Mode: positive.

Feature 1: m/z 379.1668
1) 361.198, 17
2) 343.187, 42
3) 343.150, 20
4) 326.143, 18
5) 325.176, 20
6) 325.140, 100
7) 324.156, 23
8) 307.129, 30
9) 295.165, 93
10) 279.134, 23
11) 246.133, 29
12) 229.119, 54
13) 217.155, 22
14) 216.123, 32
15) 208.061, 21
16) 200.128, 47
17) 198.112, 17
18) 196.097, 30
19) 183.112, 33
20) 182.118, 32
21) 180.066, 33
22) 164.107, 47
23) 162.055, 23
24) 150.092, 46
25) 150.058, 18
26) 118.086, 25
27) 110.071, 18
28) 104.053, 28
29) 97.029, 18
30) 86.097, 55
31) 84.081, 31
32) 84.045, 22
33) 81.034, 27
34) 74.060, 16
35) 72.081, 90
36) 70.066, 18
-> Fragments with one fitting formula: 118.086 C5H12NO2+, 86.097 C5H12N+, 84.081 C5H10N+, 84.045 C4H6NO+, 74.060 C3H8NO+, 72.081 C4H10N+, 70.066 C4H8N+. Eluted at 0.5 min.

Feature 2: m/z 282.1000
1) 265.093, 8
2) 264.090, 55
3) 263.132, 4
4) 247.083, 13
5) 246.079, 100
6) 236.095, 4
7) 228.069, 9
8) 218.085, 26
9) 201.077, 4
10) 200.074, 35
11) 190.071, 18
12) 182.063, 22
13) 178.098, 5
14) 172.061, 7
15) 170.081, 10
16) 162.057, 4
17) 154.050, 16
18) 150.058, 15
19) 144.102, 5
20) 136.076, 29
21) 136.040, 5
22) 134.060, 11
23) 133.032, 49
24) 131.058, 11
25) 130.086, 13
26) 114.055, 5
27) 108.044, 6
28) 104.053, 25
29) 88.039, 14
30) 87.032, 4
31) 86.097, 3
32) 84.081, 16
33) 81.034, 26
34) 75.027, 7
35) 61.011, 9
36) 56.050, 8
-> Ion C10H20NO6S+, likely [M+H]+ of C10H19NO6S; structure open. Eluted at 0.4 min.
Ranked candidates for C10H19NO6S [M+H]+: CSCCC(NCC(=O)C(O)C(O)CO)C(=O)O, p=0.12 | not listed, p=0.88
Peak assignments: 56.050 C3H6N+ | 61.011 C2H5S+ | 75.027 C3H7S+ | 81.034 C5H5O+ | 84.081 C5H10N+ | 88.039 C3H6NO2+ | 104.053 C4H10NS+ | 108.044 C6H6NO+ | 114.055 C5H8NO2+ | 130.086 C6H12NO2+ | 133.032 C5H9O2S+ | 134.060 C8H8NO+ | 136.040 C7H6NO2+ | 136.076 C8H10NO+ | 144.102 C7H14NO2+ | 150.058 C5H12NO2S+ | 154.050 C7H8NO3+ | 170.081 C8H12NO3+ | 172.061 C7H10NO4+ | 182.063 C9H12NOS+ | 190.071 C7H12NO5+ (loss of C3H8OS) | 200.074 C9H14NO2S+ (loss of CH6O4) | 218.085 C9H16NO3S+ (loss of CH2O2 + H2O) | 228.069 C10H14NO3S+ (loss of 3 H2O) | 236.095 C9H18NO4S+ (loss of CH2O2) | 246.079 C10H16NO4S+ (loss of 2 H2O) | 264.090 C10H18NO5S+ (loss of H2O)

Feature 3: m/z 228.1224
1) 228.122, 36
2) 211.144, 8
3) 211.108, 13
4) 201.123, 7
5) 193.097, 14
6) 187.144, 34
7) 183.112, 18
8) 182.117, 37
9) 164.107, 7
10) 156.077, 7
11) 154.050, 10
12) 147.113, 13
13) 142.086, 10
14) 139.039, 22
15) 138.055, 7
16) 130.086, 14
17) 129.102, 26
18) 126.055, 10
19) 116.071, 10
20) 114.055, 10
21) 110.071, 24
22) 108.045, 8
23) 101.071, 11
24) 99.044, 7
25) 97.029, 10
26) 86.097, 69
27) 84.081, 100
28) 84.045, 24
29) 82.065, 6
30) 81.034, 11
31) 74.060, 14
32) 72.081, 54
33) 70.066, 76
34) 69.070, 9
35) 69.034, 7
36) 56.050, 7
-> Best ion formula, uncertain: C11H18NO4+. Eluted at 0.5 min.
Peak assignments: 56.050 C3H6N+ | 69.034 C4H5O+ | 69.070 C5H9+ | 70.066 C4H8N+ | 72.081 C4H10N+ | 74.060 C3H8NO+ | 81.034 C5H5O+ | 82.065 C5H8N+ | 84.045 C4H6NO+ | 84.081 C5H10N+ | 86.097 C5H12N+ | 97.029 C5H5O2+ | 99.044 C5H7O2+ | 108.045 C6H6NO+ | 114.055 C5H8NO2+ | 116.071 C5H10NO2+ | 126.055 C6H8NO2+ | 130.086 C6H12NO2+ (loss of C5H6O2) | 138.055 C7H8NO2+ (loss of C4H10O2) | 139.039 C7H7O3+ (loss of C4H11NO) | 142.086 C7H12NO2+ (loss of C4H6O2) | 154.050 C7H8NO3+ (loss of C4H10O) | 164.107 C10H14NO+ (loss of CH2O2 + H2O) | 182.117 C10H16NO2+ (loss of CH2O2) | 228.122 C11H18NO4+ precursor

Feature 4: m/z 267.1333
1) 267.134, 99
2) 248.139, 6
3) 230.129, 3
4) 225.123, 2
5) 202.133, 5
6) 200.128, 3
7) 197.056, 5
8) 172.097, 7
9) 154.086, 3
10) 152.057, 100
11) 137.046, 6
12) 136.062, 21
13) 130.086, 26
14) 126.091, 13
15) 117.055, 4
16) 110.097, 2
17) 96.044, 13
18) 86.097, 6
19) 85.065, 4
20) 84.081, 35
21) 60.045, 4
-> Best ion formula, uncertain: C13H19N2O4+. This scan alone may not settle the call. Eluted at 0.4 min.

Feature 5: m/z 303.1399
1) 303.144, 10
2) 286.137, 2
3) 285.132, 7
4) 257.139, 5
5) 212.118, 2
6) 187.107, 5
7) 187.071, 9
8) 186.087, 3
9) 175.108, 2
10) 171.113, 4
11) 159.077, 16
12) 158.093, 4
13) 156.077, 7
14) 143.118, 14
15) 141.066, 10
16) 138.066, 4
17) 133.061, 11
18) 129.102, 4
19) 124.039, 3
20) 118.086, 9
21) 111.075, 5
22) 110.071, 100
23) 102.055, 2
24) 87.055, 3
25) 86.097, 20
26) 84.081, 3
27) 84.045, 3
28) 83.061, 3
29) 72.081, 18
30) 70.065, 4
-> Fragments with one fitting formula: 86.097 C5H12N+, 72.081 C4H10N+. Eluted at 0.5 min.

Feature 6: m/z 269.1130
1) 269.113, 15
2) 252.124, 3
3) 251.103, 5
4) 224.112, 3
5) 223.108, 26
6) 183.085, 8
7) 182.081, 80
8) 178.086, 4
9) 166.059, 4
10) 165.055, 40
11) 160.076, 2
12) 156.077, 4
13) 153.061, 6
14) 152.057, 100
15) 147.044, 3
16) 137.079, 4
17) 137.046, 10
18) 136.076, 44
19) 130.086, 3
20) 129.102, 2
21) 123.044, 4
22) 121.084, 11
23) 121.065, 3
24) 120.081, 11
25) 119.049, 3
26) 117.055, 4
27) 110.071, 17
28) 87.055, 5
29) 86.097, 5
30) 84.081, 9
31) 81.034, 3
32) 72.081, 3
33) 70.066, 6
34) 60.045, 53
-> [M+H]+ of C12H16N2O5; a weak lead is Ser-Tyr, NC(CO)C(=O)NC(Cc1ccc(O)cc1)C(=O)O or something close to it. Class: Carboxylic acids and derivatives. Eluted at 0.5 min.
Ranked candidates for C12H16N2O5 [M+H]+: Ser-Tyr, NC(CO)C(=O)NC(Cc1ccc(O)cc1)C(=O)O, p=0.68 | not listed, p=0.32
Peak assignments: 60.045 C2H6NO+ | 70.066 C4H8N+ | 84.081 C5H10N+ | 86.097 C5H12N+ | 87.055 C3H7N2O+ | 123.044 C7H7O2+ | 136.076 C8H10NO+ | 165.055 C9H9O3+ | 178.086 C10H12NO2+ (loss of C2H5NO3) | 182.081 C9H12NO3+ (loss of C3H5NO2) | 223.108 C11H15N2O3+ (loss of CH2O2) | 251.103 C12H15N2O4+ (loss of H2O) | 269.113 C12H17N2O5+ precursor

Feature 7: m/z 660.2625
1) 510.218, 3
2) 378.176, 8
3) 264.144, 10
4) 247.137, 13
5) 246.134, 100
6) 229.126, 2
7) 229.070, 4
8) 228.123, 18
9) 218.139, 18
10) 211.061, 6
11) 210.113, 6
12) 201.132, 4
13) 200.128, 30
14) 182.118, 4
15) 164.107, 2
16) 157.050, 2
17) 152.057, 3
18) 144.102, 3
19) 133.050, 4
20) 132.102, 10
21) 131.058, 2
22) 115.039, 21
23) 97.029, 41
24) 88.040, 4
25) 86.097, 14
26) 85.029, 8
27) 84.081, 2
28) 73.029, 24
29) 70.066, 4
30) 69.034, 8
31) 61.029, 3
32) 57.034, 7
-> Fragments with one fitting formula: 115.039 C5H7O3+, 86.097 C5H12N+, 85.029 C4H5O2+, 73.029 C3H5O2+, 69.034 C4H5O+, 57.034 C3H5O+. Eluted at 0.4 min.

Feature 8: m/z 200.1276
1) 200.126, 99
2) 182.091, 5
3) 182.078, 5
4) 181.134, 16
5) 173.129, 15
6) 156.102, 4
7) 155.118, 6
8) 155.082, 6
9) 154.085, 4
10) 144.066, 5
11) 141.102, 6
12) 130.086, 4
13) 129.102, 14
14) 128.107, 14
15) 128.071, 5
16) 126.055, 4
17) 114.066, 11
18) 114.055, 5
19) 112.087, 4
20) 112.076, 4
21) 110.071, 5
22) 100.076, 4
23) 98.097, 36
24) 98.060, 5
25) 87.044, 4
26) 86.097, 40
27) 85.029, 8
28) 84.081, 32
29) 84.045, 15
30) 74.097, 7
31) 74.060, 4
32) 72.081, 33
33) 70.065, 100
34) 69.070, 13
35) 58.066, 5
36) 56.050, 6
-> Formula candidates: C10H18NO3+, score 0.30. Fragments with one fitting formula: 98.097 C6H12N+, 86.097 C5H12N+, 85.029 C4H5O2+, 84.081 C5H10N+, 84.045 C4H6NO+, 74.097 C4H12N+, 72.081 C4H10N+, 70.065 C4H8N+, 69.070 C5H9+, 56.050 C3H6N+. Eluted at 0.4 min.

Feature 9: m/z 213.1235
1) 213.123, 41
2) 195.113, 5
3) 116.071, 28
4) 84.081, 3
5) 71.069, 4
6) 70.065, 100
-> Likely Pro-Pro, O=C(O)C1CCCN1C(=O)C1CCCN1 or a close isomer (C10H16N2O3, [M+H]+). Eluted at 0.4 min.
Ranked candidates for C10H16N2O3 [M+H]+: Pro-Pro, O=C(O)C1CCCN1C(=O)C1CCCN1, p=0.74 | not listed, p=0.26
Peak assignments: 70.065 C4H8N+ | 116.071 C5H10NO2+ (loss of C5H7NO) | 195.113 C10H15N2O2+ (loss of H2O) | 213.123 C10H17N2O3+ precursor

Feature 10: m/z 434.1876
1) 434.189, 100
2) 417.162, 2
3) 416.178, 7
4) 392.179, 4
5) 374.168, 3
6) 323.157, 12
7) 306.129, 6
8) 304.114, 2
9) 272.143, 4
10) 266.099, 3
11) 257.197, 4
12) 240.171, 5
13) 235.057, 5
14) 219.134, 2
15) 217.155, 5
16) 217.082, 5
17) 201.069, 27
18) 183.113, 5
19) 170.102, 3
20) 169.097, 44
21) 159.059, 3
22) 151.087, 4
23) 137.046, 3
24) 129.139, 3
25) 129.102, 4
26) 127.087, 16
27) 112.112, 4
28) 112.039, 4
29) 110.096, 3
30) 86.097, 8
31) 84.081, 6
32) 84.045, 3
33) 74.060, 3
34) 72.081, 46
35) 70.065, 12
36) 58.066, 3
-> Ion C17H32N5O4S2+, likely [M+H]+ of C17H31N5O4S2; structure open. Class: Carboxylic acids and derivatives. Eluted at 0.4 min.
Peak assignments: 58.066 C3H8N+ | 70.065 C4H8N+ | 72.081 C4H10N+ | 74.060 C3H8NO+ | 84.045 C4H6NO+ | 84.081 C5H10N+ | 86.097 C5H12N+ | 110.096 C7H12N+ | 112.039 C5H6NO2+ | 112.112 C7H14N+ | 127.087 C6H11N2O+ | 129.102 C6H13N2O+ | 129.139 C7H17N2+ | 151.087 C8H11N2O+ | 159.059 C6H11N2OS+ | 169.097 C8H13N2O2+ | 183.113 C9H15N2O2+ | 217.082 C9H17N2S2+ | 217.155 C10H21N2O3+ | 219.134 C9H19N2O4+ | 240.171 C12H22N3O2+ | 257.197 C12H25N4O2+ | 266.099 C9H20N3O2S2+ | 272.143 C12H22N3O2S+ | 304.114 C12H22N3O2S2+ | 323.157 C12H27N4O2S2+ | 374.168 C15H28N5O2S2+ (loss of C2H4O2) | 392.179 C15H30N5O3S2+ (loss of C2H2O) | 416.178 C17H30N5O3S2+ (loss of H2O) | 417.162 C17H29N4O4S2+ (loss of NH3) | 434.189 C17H32N5O4S2+ precursor

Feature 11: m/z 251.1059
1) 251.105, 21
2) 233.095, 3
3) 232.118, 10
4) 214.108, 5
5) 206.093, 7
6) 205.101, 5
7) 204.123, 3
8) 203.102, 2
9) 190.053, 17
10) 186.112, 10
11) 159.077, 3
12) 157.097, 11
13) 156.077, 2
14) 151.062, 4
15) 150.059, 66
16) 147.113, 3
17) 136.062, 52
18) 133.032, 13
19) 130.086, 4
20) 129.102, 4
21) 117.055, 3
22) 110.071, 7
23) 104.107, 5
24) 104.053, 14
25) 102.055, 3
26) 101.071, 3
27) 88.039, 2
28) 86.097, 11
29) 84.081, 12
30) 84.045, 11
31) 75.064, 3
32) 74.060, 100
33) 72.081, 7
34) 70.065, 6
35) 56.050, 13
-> Likely Thr-Met, CSCCC(NC(=O)C(N)C(C)O)C(=O)O or a close isomer (C9H18N2O4S, [M+H]+). Eluted at 0.4 min.
Ranked candidates for C9H18N2O4S [M+H]+: Thr-Met, CSCCC(NC(=O)C(N)C(C)O)C(=O)O, p=0.73 | not listed, p=0.27
Peak assignments: 56.050 C3H6N+ | 70.065 C4H8N+ | 72.081 C4H10N+ | 74.060 C3H8NO+ | 84.045 C4H6NO+ | 84.081 C5H10N+ | 86.097 C5H12N+ | 104.053 C4H10NS+ | 104.107 C5H14NO+ | 129.102 C6H13N2O+ | 130.086 C6H12NO2+ | 133.032 C5H9O2S+ | 150.059 C5H12NO2S+ | 157.097 C7H13N2O2+ (loss of C2H6O2S) | 186.112 C9H16NO3+ (loss of H3NOS) | 190.053 C7H12NO3S+ (loss of C2H7NO) | 205.101 C8H17N2O2S+ (loss of CH2O2) | 251.105 C9H19N2O4S+ precursor

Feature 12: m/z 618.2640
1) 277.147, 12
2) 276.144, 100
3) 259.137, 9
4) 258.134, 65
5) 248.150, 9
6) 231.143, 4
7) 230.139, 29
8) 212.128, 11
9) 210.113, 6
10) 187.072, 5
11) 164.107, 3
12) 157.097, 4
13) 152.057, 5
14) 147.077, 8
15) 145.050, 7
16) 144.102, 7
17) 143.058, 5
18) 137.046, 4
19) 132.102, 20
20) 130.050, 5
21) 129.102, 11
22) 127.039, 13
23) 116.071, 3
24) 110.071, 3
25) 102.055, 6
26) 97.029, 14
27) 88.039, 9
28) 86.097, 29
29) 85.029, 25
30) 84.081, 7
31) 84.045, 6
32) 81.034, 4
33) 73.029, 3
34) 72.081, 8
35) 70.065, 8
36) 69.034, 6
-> Best ion formula, uncertain: C24H44NO17+. This scan alone may not settle the call. Eluted at 0.5 min.
Peak assignments: 69.034 C4H5O+ | 70.065 C4H8N+ | 72.081 C4H10N+ | 84.045 C4H6NO+ | 84.081 C5H10N+ | 85.029 C4H5O2+ | 86.097 C5H12N+ | 88.039 C3H6NO2+ | 97.029 C5H5O2+ | 102.055 C4H8NO2+ | 127.039 C6H7O3+ | 130.050 C5H8NO3+ | 132.102 C6H14NO2+ | 144.102 C7H14NO2+ | 145.050 C6H9O4+ | 152.057 C4H10NO5+ | 210.113 C11H16NO3+ | 212.128 C11H18NO3+ | 230.139 C11H20NO4+ | 248.150 C11H22NO5+ | 258.134 C12H20NO5+ | 276.144 C12H22NO6+

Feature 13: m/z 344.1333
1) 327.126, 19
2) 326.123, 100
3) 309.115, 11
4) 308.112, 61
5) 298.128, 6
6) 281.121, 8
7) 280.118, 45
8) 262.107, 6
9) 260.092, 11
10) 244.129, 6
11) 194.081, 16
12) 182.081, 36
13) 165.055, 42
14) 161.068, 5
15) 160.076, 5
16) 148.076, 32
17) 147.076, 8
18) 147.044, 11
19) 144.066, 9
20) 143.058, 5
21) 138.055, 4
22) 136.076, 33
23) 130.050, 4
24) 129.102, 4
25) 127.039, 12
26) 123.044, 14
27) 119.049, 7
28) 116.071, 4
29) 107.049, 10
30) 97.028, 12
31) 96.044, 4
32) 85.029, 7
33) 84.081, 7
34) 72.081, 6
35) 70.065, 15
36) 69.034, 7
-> Likely N-Fructosyl tyrosine, O=C(O)C(Cc1ccc(O)cc1)NCC1(O)OC(CO)C(O)C1O or a close isomer (C15H21NO8, [M+H]+). Eluted at 0.4 min.
Ranked candidates for C15H21NO8 [M+H]+: N-Fructosyl tyrosine, O=C(O)C(Cc1ccc(O)cc1)NCC1(O)OC(CO)C(O)C1O, p=0.27 | N-(1-deoxy-fructopyranos-1-yl)-tyrosine betaine, O=C(O)C(Cc1ccc(O)cc1)NCC1(O)OCC(O)C(O)C1O, p=0.15 | O=C(O)C(Cc1ccc(O)cc1)NCC(=O)C(O)C(O)C(O)CO, p=0.03 | not listed, p=0.55
Peak assignments: 69.034 C4H5O+ | 70.065 C4H8N+ | 72.081 C4H10N+ | 84.081 C5H10N+ | 85.029 C4H5O2+ | 96.044 C5H6NO+ | 97.028 C5H5O2+ | 107.049 C7H7O+ | 116.071 C5H10NO2+ | 119.049 C8H7O+ | 123.044 C7H7O2+ | 127.039 C6H7O3+ | 130.050 C5H8NO3+ | 136.076 C8H10NO+ | 138.055 C7H8NO2+ | 144.066 C6H10NO3+ | 147.044 C9H7O2+ | 148.076 C9H10NO+ | 160.076 C10H10NO+ | 165.055 C9H9O3+ | 182.081 C9H12NO3+ | 194.081 C10H12NO3+ | 260.092 C14H14NO4+ (loss of CH8O4) | 262.107 C14H16NO4+ (loss of CH6O4) | 280.118 C14H18NO5+ (loss of CH2O2 + H2O) | 298.128 C14H20NO6+ (loss of CH2O2) | 308.112 C15H18NO6+ (loss of 2 H2O) | 326.123 C15H20NO7+ (loss of H2O)

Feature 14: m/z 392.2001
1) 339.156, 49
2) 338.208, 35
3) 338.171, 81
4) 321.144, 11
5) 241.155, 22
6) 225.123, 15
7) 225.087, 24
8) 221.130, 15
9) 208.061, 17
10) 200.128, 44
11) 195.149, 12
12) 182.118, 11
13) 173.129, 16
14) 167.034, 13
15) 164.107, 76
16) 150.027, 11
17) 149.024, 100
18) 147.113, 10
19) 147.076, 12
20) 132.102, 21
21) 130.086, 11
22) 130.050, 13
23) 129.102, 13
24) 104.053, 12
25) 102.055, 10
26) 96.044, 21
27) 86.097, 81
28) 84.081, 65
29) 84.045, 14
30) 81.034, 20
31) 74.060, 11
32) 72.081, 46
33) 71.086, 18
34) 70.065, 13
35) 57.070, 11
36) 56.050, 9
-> Best ion formula, uncertain: C20H30N3O3S+. The call may need more than this one scan. Eluted at 0.4 min.
Ranked candidates for C20H29N3O3S [M+H]+: CCC(=O)NCCCCCNS(=O)(=O)c1cccc2c(N(C)C)cccc12 (in silico), p=0.11 | not listed, p=0.89
Peak assignments: 56.050 C3H6N+ | 57.070 C4H9+ | 70.065 C4H8N+ | 71.086 C5H11+ | 72.081 C4H10N+ | 74.060 C3H8NO+ | 81.034 C5H5O+ | 84.045 C4H6NO+ | 84.081 C5H10N+ | 86.097 C5H12N+ | 96.044 C5H6NO+ | 102.055 C4H8NO2+ | 104.053 C4H10NS+ | 129.102 C6H13N2O+ | 130.050 C5H8NO3+ | 130.086 C6H12NO2+ | 132.102 C6H14NO2+ | 147.076 C5H11N2O3+ | 147.113 C6H15N2O2+ | 149.024 C8H5O3+ | 164.107 C10H14NO+ | 173.129 C8H17N2O2+ | 182.118 C10H16NO2+ | 195.149 C11H19N2O+ | 200.128 C10H18NO3+ | 221.130 C12H17N2O2+ | 225.123 C11H17N2O3+ | 241.155 C12H21N2O3+ | 321.144 C20H21N2S+ (loss of H9NO3) | 338.171 C20H24N3S+ (loss of 3 H2O)

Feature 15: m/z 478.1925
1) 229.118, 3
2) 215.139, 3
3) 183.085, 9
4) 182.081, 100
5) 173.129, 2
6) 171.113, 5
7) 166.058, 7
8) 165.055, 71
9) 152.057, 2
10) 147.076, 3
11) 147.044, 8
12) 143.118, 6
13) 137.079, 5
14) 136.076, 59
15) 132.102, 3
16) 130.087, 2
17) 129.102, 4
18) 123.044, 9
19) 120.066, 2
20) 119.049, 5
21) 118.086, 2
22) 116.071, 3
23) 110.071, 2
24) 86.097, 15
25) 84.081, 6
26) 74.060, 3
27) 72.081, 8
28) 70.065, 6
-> Ion C18H33NNaO12+, likely [M+Na]+ of C18H33NO12; structure open. Another ion of the same compound would help confirm this. Eluted at 0.4 min.
Peak assignments: 70.065 C4H8N+ | 72.081 C4H10N+ | 84.081 C5H10N+ | 86.097 C5H12N+ | 119.049 C8H7O+ | 123.044 C7H7O2+ | 136.076 C8H10NO+ | 147.044 C9H7O2+ | 165.055 C9H9O3+ | 182.081 C9H12NO3+

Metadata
Source: Mus musculus
MS platform: Q Exactive
Method: C18 UHPLC, Q Exactive, positive mode
Strain: C57BL/6N
Material: feces
Project: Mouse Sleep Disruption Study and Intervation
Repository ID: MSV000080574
